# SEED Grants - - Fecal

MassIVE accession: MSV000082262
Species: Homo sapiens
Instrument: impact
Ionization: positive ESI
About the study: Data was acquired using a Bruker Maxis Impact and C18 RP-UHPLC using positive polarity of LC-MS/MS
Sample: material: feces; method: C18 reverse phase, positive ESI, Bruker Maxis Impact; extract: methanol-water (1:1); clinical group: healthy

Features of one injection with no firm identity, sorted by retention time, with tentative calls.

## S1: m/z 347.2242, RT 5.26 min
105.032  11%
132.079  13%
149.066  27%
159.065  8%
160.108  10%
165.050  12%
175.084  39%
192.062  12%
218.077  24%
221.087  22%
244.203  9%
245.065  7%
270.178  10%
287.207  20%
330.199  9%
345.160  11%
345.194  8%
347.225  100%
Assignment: Neutral losses: NH3 to 330.199. No confident formula. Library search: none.

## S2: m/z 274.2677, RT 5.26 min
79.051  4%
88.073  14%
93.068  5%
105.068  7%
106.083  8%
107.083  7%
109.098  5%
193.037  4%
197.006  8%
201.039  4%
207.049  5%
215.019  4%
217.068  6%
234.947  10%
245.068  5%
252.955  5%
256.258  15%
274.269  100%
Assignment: Neutral losses: H2O to 256.258. No confident formula. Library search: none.

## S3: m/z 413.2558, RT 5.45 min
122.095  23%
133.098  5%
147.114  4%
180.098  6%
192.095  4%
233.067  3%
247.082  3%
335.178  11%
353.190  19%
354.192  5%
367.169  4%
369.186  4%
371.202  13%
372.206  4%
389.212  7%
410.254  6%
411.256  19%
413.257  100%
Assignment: No confident formula. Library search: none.
